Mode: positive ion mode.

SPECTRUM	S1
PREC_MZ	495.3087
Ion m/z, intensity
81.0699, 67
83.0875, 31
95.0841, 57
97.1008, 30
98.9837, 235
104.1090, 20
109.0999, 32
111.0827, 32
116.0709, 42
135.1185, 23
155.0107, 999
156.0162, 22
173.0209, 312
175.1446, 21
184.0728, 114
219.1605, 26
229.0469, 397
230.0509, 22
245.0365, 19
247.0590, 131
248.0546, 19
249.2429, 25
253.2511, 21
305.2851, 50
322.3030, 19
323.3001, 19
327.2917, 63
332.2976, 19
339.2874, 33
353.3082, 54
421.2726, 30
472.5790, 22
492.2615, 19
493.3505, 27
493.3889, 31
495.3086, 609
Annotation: Probably LPG O-18:2, C24H47O8P, as [M+H]+. (p = 0.73). RT = 8.3 min.
Peak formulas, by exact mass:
  81.0699 = C6H9+
  98.9837 = H4O4P+
  155.0107 = C3H8O5P+
  173.0209 = C3H10O6P+
  184.0728 = C9H12O4+•
  229.0469 = C6H14O7P+
  305.2851 = C21H37O+
  327.2917 = C20H39O3+
  495.3086 = precursor

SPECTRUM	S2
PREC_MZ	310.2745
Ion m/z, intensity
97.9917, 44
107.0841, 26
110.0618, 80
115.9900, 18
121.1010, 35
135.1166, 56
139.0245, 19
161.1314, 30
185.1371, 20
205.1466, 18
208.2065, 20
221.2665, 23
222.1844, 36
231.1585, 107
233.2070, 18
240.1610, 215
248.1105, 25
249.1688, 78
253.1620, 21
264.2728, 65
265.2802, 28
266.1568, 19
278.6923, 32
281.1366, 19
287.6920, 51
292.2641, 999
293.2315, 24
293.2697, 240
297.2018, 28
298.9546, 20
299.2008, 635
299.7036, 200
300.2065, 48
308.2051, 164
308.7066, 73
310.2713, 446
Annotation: Ion formula C19H36NO2+; adduct and structure open. RT = 8.5 min

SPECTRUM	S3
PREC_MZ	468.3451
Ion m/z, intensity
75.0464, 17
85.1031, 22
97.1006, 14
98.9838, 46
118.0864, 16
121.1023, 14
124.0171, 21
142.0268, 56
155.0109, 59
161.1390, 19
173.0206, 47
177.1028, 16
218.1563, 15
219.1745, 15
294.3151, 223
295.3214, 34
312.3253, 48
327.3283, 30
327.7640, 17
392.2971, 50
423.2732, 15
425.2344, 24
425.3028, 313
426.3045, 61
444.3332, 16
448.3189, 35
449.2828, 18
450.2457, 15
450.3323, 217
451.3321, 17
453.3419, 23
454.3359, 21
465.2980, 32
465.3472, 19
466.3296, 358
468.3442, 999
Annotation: Ion formula C23H51NO6P+; adduct and structure open. Class: Glycerophospholipids. (p = 1.00). RT = 8.5 min.
Peak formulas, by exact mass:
  98.9838 = H4O4P+
  118.0864 = C5H12NO2+
  124.0171 = C2H7NO3P+
  142.0268 = C2H9NO4P+
  155.0109 = C3H8O5P+
  173.0206 = C3H10O6P+
  219.1745 = C15H23O+
  294.3151 = C20H40N+
  312.3253 = C20H42NO+
  327.3283 = C21H43O2+
  425.3028 = C21H46O6P+ loss of C2H5N
  450.3323 = C23H49NO5P+ loss of H2O
  468.3442 = precursor

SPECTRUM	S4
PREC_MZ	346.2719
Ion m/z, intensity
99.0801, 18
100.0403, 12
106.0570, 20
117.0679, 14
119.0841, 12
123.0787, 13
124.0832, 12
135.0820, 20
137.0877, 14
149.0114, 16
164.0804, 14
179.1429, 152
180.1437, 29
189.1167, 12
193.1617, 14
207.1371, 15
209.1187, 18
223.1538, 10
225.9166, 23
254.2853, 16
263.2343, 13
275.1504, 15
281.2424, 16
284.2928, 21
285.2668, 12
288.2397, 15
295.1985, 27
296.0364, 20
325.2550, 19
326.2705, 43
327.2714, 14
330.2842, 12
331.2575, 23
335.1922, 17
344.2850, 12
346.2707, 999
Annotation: Best ion formula, uncertain: C20H37NNaO2+. This scan alone may not settle the call. RT = 8.5 min

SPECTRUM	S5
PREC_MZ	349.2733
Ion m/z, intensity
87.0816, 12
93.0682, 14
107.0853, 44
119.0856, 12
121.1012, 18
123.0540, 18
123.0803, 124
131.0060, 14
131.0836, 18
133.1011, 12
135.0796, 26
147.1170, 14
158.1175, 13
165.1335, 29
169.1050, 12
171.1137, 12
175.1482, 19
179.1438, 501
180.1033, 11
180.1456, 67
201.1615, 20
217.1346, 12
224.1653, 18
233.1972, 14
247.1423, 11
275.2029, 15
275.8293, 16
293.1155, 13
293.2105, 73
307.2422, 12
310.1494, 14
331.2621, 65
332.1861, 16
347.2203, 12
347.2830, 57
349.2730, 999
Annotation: Ion C22H37O3+, likely [M+H]+ of C22H36O3; structure open. (p = 0.79). RT = 8.5 min.
Structure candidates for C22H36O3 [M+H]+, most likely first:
  CCCC=Cc1oc(CCCCCCCCCCC(=O)O)c(C)c1C, p=0.20
  12,15-Epoxy-13,14-dimethyleicosa-10,12,14-trienoic acid, CCCCCc1oc(C=CCCCCCCCCC(=O)O)c(C)c1C, p=0.14
  C=CC(C)(CCC1C2(C)CCC(O2)C1(C)CCC=C(C)C)OC(C)=O, p=0.04
  other, p=0.62
Peak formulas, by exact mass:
  107.0853 = C8H11+
  123.0803 = C8H11O+
  179.1438 = C12H19O+
  293.2105 = C18H29O3+ loss of C4H8
  331.2621 = C22H35O2+ loss of H2O
  349.2730 = precursor

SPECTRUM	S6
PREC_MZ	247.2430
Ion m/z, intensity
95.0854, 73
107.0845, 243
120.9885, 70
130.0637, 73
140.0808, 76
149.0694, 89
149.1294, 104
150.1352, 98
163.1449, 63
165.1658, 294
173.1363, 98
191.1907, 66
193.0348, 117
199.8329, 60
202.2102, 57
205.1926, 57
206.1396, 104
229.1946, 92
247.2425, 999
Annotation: Best ion formula, uncertain: C18H31+. RT = 8.4 min

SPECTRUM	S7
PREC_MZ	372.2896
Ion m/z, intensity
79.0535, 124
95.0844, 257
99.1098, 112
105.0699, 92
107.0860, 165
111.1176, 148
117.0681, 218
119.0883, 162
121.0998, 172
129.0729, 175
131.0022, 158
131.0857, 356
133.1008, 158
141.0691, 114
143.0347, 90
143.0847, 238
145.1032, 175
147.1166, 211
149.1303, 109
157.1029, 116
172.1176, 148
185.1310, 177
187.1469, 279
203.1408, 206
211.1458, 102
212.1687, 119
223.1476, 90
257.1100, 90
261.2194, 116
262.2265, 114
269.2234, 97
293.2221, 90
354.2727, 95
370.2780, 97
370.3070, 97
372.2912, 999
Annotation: Ion formula C24H38NO2+; adduct and structure open. This scan alone may not settle the call. RT = 8.5 min

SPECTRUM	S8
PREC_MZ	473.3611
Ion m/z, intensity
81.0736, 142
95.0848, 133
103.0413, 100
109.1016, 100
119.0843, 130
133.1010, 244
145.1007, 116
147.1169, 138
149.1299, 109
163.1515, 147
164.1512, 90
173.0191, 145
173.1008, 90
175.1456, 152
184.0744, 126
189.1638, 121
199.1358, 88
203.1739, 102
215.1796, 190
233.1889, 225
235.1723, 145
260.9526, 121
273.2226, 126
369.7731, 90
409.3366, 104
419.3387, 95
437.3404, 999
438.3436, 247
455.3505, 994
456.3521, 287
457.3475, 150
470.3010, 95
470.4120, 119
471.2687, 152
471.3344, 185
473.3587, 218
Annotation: Best ion formula, uncertain: C30H49O4+. (p = 0.90). RT = 8.3 min.
Peak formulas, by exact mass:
  95.0848 = C7H11+
  109.1016 = C8H13+
  133.1010 = C10H13+
  145.1007 = C11H13+
  147.1169 = C11H15+
  184.0744 = C9H12O4+•
  189.1638 = C14H21+
  215.1796 = C16H23+
  273.2226 = C19H29O+
  437.3404 = C30H45O2+ loss of 2 H2O
  455.3505 = C30H47O3+ loss of H2O
  473.3587 = precursor

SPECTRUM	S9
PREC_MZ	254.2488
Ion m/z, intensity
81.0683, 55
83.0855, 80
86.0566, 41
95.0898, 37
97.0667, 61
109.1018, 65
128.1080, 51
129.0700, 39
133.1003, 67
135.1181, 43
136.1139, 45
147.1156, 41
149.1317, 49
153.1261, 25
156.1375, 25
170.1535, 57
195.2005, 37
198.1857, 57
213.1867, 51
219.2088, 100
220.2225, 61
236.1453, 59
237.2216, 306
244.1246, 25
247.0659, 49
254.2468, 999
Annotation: Ion C16H32NO+, likely [M+H]+ of C16H31NO; structure open. RT = 8.5 min

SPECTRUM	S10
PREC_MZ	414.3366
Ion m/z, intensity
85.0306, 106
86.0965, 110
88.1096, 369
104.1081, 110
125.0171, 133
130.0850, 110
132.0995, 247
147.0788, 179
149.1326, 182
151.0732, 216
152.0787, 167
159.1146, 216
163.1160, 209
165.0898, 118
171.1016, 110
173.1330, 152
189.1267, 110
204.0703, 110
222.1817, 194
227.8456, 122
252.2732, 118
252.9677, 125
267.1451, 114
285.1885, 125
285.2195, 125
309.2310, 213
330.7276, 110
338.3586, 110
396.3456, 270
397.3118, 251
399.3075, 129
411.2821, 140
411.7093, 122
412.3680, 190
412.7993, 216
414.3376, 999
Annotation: Best ion formula, uncertain: C27H44NO2+. Some main peaks are unassigned, so the spectrum may be mixed. RT = 8.6 min

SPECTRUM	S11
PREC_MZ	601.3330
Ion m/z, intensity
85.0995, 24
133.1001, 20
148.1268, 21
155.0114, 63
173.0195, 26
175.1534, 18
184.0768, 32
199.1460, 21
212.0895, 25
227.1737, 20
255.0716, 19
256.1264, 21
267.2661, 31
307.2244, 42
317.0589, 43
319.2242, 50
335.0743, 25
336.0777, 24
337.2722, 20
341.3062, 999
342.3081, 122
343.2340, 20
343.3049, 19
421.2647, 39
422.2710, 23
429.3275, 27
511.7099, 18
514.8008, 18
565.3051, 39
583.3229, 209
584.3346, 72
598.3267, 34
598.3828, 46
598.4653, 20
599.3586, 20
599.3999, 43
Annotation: Probably LPI 18:0, C27H53O12P, as [M+H]+. This scan alone may not settle the call. (p = 0.78). RT = 8.3 min.
Peak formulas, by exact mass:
  155.0114 = C3H8O5P+
  341.3062 = C21H41O3+
  583.3229 = C27H52O11P+ loss of H2O

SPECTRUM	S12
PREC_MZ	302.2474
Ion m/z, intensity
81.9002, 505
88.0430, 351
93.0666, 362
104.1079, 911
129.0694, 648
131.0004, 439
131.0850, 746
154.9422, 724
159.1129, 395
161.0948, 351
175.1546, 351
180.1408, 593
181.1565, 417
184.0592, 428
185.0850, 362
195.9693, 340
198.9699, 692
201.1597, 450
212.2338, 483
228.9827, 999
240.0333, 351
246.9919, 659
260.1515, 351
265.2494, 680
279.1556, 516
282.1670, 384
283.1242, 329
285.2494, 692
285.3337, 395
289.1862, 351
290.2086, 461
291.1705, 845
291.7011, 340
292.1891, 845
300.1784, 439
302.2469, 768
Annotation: Best ion formula, uncertain: C20H32NO+. This scan alone may not settle the call. Some main peaks are unassigned, so the spectrum may be mixed. RT = 8.4 min

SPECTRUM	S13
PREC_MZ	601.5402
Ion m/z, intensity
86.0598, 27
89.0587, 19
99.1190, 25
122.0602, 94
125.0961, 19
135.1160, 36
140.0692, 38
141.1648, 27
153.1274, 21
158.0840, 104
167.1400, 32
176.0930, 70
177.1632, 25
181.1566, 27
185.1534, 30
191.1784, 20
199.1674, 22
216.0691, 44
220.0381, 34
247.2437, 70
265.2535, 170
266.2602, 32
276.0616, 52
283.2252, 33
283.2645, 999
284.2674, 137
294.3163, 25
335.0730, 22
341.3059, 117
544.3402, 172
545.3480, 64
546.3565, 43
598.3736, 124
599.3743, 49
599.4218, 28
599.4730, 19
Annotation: Best ion formula, uncertain: C36H73O6+. (p = 0.53). RT = 8.5 min.
Peak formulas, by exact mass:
  247.2437 = C18H31+
  265.2535 = C18H33O+
  283.2645 = C18H35O2+
  341.3059 = C21H41O3+

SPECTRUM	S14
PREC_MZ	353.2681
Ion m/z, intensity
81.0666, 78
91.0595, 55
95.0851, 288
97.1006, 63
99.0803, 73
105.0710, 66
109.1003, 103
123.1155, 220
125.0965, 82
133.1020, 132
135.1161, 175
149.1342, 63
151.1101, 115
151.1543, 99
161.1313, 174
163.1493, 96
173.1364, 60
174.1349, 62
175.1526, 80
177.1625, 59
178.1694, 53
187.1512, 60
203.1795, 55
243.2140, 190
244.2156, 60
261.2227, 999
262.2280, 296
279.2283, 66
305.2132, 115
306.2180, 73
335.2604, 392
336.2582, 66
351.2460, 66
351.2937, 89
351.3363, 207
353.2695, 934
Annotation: Tentatively the lipid MG 18:3 (C21H36O4, [M+H]+). (p = 0.60). RT = 8.4 min.
Peak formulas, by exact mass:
  95.0851 = C7H11+
  97.1006 = C7H13+
  99.0803 = C6H11O+
  105.0710 = C8H9+
  125.0965 = C8H13O+
  133.1020 = C10H13+
  135.1161 = C10H15+
  163.1493 = C12H19+
  203.1795 = C15H23+
  261.2227 = C18H29O+ loss of C3H8O3
  305.2132 = C19H29O3+ loss of C2H8O
  335.2604 = C21H35O3+ loss of H2O
  353.2695 = precursor

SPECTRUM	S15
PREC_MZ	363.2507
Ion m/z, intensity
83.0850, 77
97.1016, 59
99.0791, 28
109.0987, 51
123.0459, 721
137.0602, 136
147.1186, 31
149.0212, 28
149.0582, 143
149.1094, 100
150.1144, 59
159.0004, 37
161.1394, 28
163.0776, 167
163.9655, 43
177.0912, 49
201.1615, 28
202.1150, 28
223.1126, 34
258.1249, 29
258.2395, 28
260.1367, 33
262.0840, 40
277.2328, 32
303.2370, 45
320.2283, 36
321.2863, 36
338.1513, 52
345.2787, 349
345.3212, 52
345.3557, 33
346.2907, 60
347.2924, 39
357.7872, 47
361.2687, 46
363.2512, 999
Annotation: Best ion formula, uncertain: C20H36NaO4+. RT = 8.3 min

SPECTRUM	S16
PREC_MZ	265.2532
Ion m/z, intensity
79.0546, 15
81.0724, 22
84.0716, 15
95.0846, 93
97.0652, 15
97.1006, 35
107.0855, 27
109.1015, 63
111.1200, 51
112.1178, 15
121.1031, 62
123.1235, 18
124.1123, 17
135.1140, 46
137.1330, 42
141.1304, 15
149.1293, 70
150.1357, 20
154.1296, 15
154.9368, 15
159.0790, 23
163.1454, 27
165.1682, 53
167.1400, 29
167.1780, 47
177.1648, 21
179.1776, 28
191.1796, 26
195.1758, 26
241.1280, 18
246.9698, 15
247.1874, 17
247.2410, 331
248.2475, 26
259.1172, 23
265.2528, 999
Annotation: Ion formula C18H33O+; adduct and structure open. This scan alone may not settle the call. (p = 0.98). RT = 8.4 min.
Peak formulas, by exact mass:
  79.0546 = C6H7+
  97.0652 = C6H9O+
  97.1006 = C7H13+
  107.0855 = C8H11+
  109.1015 = C8H13+
  137.1330 = C10H17+
  177.1648 = C13H21+ loss of C5H12O
  191.1796 = C14H23+ loss of C4H10O
  195.1758 = C13H23O+ loss of C5H10
  247.2410 = C18H31+ loss of H2O
  265.2528 = precursor

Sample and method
Species: Mus musculus
Mass spectrometer: maXis
Preparation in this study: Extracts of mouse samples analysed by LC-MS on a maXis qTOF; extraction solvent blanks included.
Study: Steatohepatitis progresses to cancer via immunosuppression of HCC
